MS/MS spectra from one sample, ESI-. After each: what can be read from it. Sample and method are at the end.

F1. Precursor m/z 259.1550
57.035	24	C3H5O-
59.014	63	C2H3O2-
87.009	100	C3H3O3- (C10H20O2 lost)
111.082	17	C7H11O- (C6H12O4 lost)
181.943	15
259.156	51	C13H23O5- (precursor)
ID: Likely formula C13H24O5 ([M-H]-, ion C13H23O5-). The spectrum may be mixed. tR 15.5 min. Energy setting: 30.

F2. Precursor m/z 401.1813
56.041	18
57.035	20	C3H5O-
59.014	100	C2H3O2-
183.820	17
401.179	17	C19H29O9- (precursor)
ID: Ion formula probably C19H29O9-. The spectrum may be mixed. tR 15.5 min. Energy setting: 30.

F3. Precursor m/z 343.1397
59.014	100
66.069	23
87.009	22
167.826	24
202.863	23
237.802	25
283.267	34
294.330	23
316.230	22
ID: Ion formula probably C16H23O8-. This scan alone may not settle the call. The spectrum may be mixed. tR 15.5 min. Energy setting: 30.

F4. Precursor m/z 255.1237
87.009	70	C3H3O3- (C10H16O2 lost)
232.164	49
255.123	100	C13H19O5- (precursor)
ID: The ion is C13H19O5-. This scan alone may not settle the call. The spectrum may be mixed. tR 15.5 min. Energy setting: 30.

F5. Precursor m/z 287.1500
59.014	100	C2H3O2-
87.009	4
97.067	3
119.127	3
185.962	6
203.973	8
227.974	16
228.982	3
ID: Ion formula probably C14H23O6-. The spectrum may be mixed. tR 15.5 min. Energy setting: 30.

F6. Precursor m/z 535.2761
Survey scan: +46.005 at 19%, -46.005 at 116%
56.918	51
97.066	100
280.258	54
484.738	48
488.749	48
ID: Ion formula probably C25H43O12-. Another ion of the same compound would help confirm this. Much of the strong signal is not assigned to this ion. tR 15.5 min. Energy setting: 30.

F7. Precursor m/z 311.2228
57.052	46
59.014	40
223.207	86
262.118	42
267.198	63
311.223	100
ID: The ion is C18H31O4-. This scan alone may not settle the call. The spectrum may be mixed. tR 15.5 min. Energy setting: 30.

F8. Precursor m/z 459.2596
59.014	100	C2H3O2-
60.908	24
71.014	32	C3H3O2-
313.864	23
418.401	25
ID: Ion formula probably C23H39O9-. This scan alone may not settle the call. The spectrum may be mixed. tR 15.5 min. Energy setting: 30.

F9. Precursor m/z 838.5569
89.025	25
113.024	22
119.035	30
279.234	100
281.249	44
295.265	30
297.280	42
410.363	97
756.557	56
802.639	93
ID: Unknown. The spectrum may be mixed. tR 15.5 min. Energy setting: 30.

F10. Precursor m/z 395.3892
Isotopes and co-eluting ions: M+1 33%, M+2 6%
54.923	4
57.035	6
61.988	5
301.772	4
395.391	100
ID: Ion formula probably C26H51O2-. tR 15.5 min. Energy setting: 30.

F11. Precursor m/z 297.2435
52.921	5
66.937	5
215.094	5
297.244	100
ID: The ion is C18H33O3-. This scan alone may not settle the call. The spectrum may be mixed. tR 15.5 min. Energy setting: 30.

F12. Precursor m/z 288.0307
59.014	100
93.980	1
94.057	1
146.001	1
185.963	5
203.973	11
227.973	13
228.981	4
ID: Tentative formulas, best first: C11H12Cl2N3O2- 0.74. If right, neutral C11H13Cl2N3O2, [M-H]-. Under C11H12Cl2N3O2-: assigned ions: 227.973 C8H4Cl2N3O-, 203.973 C6H4Cl2N3O-, 185.963 C6H2Cl2N3-, 59.014 C2H3O2-. The spectrum may be mixed. tR 15.5 min. Energy setting: 30.

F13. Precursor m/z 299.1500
59.014	100	C2H3O2-
87.009	66	C3H3O3-
217.004	88
281.213	36
284.033	39
299.151	98	C15H23O6- (precursor)
ID: Ion formula probably C15H23O6-. This scan alone may not settle the call. The spectrum may be mixed. tR 15.5 min. Energy setting: 30.

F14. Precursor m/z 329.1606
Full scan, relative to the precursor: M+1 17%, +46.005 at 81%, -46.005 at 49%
57.035	22	C3H5O-
59.014	100	C2H3O2-
143.071	32	C7H11O3- (C9H14O4 lost)
293.732	18
329.162	71	C16H25O7- (precursor)
ID: Ion formula probably C16H25O7-. tR 15.5 min. Energy setting: 30.

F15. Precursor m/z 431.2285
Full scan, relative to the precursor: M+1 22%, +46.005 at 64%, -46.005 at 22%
59.014	100	C2H3O2-
87.009	44	C3H3O3-
97.066	28	C6H9O-
118.997	21
371.222	20
ID: The ion is C21H35O9-. This scan alone may not settle the call. tR 15.5 min. Energy setting: 30.

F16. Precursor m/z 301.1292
57.035	21	C3H5O-
59.014	100	C2H3O2-
67.935	17
84.933	17
87.009	42	C3H3O3-
121.030	22	C7H5O2- (C7H16O5 lost)
129.056	19	C6H9O3- (C8H12O4 lost)
ID: Ion formula probably C14H21O7-. The spectrum may be mixed. tR 15.5 min. Energy setting: 30.

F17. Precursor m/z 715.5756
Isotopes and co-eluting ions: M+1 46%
78.959	11	O3P-
140.012	40	C2H7NO4P-
270.251	7
281.249	60	C18H33O2-
282.250	48
715.575	100	C40H80N2O6P- (precursor)
ID: Probably PE-Cer 38:1;O2, C40H81N2O6P, as [M-H]-. tR 15.5 min. Energy setting: 30.

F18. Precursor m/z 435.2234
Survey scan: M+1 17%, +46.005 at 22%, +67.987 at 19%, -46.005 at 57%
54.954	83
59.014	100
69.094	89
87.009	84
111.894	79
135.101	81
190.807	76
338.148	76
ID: Ion formula probably C20H35O10-. This scan alone may not settle the call. Much of the strong signal is not assigned to this ion. tR 15.5 min. Energy setting: 30.

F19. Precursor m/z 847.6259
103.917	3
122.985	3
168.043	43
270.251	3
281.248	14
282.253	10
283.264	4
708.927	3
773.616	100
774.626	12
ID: Ion formula probably C46H89NO10P-. What was isolated is the M+1 isotope of that ion. The spectrum may be mixed. tR 15.5 min. Energy setting: 30.

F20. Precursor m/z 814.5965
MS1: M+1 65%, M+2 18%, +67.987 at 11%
133.033	5
144.033	5
197.017	5
281.249	100	C18H33O2-
282.256	7
295.265	30	C19H35O2-
297.279	6	C19H37O2-
814.595	38	C45H85NO9P- (precursor)
ID: Ion formula probably C45H85NO9P-. tR 15.5 min. Energy setting: 30.

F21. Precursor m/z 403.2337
59.014	100	C2H3O2-
74.912	20
97.066	31	C6H9O-
ID: Ion formula probably C20H35O8-. The spectrum may be mixed. tR 15.5 min. Energy setting: 30.

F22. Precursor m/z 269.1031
59.014	100	C2H3O2-
69.034	67	C4H5O-
ID: Ion formula probably C13H17O6-. Another ion of the same compound would help confirm this. The spectrum may be mixed. tR 15.5 min. Energy setting: 30.

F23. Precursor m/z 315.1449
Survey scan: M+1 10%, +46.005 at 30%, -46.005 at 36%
59.014	100	C2H3O2-
73.030	13	C3H5O2-
87.009	49	C3H3O3-
106.990	12
315.146	34	C15H23O7- (precursor)
ID: Ion formula probably C15H23O7-. tR 15.5 min. Energy setting: 30.

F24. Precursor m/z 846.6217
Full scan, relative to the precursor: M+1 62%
96.960	10
168.043	36	C4H11NO4P-
253.217	14	C16H29O2-
269.249	39	C17H33O2-
281.249	100	C18H33O2-
283.265	42	C18H35O2-
295.264	42	C19H35O2-
535.318	10
772.592	42
773.619	61
ID: Likely formula C44H86NO8P ([M+CH3COO]-, ion C46H89NO10P-). Likely class: Glycerophospholipids. tR 15.5 min. Energy setting: 30.

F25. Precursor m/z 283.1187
57.035	100	C3H5O-
59.014	62	C2H3O2-
83.050	81	C5H7O-
ID: Ion formula probably C14H19O6-. This scan alone may not settle the call. The spectrum may be mixed. tR 15.5 min. Energy setting: 30.

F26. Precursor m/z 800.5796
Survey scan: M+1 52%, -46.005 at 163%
88.965	16
137.171	17
267.234	38
269.250	43	C17H33O2-
281.249	100	C18H33O2-
288.316	17
295.264	28	C19H35O2-
477.699	18
762.001	16
800.586	35	C44H83NO9P- (precursor)
ID: The ion is C44H83NO9P-. Likely class: Glycerophospholipids. This scan alone may not settle the call. tR 15.5 min. Energy setting: 30.

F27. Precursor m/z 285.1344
57.035	38	C3H5O-
58.971	27
59.014	100	C2H3O2-
87.009	43	C3H3O3- (C11H18O3 lost)
121.030	54	C7H5O2- (C7H16O4 lost)
267.197	32
ID: Ion formula probably C14H21O6-. The spectrum may be mixed. tR 15.5 min. Energy setting: 30.

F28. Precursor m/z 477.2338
57.034	31	C3H5O-
59.014	100	C2H3O2-
97.065	32	C6H9O-
113.061	21	C6H9O2-
437.256	21
437.333	20
ID: Ion formula probably C22H37O11-. The spectrum may be mixed. tR 15.5 min. Energy setting: 30.

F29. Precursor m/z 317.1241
57.035	21	C3H5O-
59.014	100	C2H3O2-
87.009	35	C3H3O3-
95.050	17	C6H7O-
97.066	18	C6H9O-
99.045	74	C5H7O2-
113.060	20	C6H9O2-
139.935	17
143.072	25	C7H11O3- (C7H10O5 lost)
235.976	19
ID: The ion is C14H21O8-. This scan alone may not settle the call. The spectrum may be mixed. tR 15.5 min. Energy setting: 30.

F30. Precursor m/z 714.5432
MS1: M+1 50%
127.835	3
140.012	4	C2H7NO4P-
184.839	3
267.235	5
269.249	14	C17H33O2-
281.249	100	C18H33O2-
282.252	6
450.300	9	C22H45NO6P-
550.943	3
714.549	14	C40H77NO7P- (precursor)
ID: Likely formula C40H78NO7P ([M-H]-, ion C40H77NO7P-). Likely class: Glycerophospholipids. This scan alone may not settle the call. tR 15.6 min. Energy setting: 30.

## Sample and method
Organism or sample type: Caenorhabditis elegans
Mass spectrometer: Thermo Orbitrap ID-X Tribrid
Medium: NGM plates with OP50, 51 mM NaCl
Genotype: osm-8(dr170) mutant
Material: whole worms (day 1 adults)
Time: day 1 adult
Method: negative mode lipidomics, C18
This injection: sample source: C.Elegans tissue
Study: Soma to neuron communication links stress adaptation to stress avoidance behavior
